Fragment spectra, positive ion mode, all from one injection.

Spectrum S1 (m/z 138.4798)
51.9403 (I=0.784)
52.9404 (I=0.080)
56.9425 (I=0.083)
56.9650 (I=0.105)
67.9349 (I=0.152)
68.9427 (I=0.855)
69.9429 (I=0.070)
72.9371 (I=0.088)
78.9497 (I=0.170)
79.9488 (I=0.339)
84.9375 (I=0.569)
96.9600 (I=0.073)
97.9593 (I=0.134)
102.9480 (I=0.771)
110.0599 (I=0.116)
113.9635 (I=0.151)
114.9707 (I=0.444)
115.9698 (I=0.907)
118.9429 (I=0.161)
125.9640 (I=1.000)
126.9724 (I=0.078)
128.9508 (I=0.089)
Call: No confident match or formula. RT 2.2 min.

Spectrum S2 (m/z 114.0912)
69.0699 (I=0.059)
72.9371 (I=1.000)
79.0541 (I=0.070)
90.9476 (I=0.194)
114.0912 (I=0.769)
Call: Tentative composition C6H12NO+. Some main peaks are unassigned, so the spectrum may be mixed. RT 2.2 min.

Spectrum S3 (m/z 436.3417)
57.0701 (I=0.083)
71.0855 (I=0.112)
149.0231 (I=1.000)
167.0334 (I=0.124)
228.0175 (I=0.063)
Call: Ion C26H46NO4+, likely [M+NH4]+ of C26H42O4; structure open. Likely class: Benzene and substituted derivatives. RT 2.3 min.
Structure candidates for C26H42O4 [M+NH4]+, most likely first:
  Dinonyl phthalate, CCCCCCCCCOC(=O)c1ccccc1C(=O)OCCCCCCCCC, p=0.11
  Octyl decyl phthalate, CCCCCCCCCCOC(=O)c1ccccc1C(=O)OCCCCCCCC, p=0.05
  1-O-heptyl 2-O-undecyl benzene-1,2-dicarboxylate, CCCCCCCCCCCOC(=O)c1ccccc1C(=O)OCCCCCCC, p=0.04
  bis(2-ethylheptyl) benzene-1,2-dicarboxylate, CCCCCC(CC)COC(=O)c1ccccc1C(=O)OCC(CC)CCCCC, p=0.03
  not listed, p=0.77

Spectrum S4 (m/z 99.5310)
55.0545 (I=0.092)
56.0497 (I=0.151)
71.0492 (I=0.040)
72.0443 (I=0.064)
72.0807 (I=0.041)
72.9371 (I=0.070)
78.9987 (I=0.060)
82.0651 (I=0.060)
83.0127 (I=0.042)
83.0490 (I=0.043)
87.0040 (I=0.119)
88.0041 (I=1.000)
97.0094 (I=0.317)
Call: Unknown. RT 2.3 min.

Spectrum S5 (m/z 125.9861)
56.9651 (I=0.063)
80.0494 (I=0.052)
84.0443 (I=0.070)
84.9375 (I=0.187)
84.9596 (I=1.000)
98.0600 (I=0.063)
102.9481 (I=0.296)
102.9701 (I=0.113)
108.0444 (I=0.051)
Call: Likely calcium adduct ion: CaC3H4NO2+. RT 2.3 min.

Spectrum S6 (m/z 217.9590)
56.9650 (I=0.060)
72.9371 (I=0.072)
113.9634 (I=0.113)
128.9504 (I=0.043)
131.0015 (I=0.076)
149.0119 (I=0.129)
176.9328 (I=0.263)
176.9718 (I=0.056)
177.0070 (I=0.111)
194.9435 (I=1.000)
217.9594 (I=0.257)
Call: Likely salt cluster ion: C4H7NO3NaK2+. RT 2.3 min.

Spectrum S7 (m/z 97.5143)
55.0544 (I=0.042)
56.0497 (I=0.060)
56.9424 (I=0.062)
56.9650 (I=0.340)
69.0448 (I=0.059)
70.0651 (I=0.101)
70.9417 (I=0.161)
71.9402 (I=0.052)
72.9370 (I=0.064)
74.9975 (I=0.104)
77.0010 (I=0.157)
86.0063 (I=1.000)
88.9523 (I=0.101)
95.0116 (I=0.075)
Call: No annotation. RT 2.3 min.

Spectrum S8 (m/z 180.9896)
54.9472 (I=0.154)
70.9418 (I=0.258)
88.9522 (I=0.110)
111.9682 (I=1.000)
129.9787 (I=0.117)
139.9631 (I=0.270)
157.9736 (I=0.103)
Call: Reads as inorganic or metal-containing ion. RT 2.3 min.

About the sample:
MS platform: Q Exactive
Run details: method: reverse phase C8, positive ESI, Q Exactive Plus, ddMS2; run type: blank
Data set: Mice GIMap Large-Intestine Positive
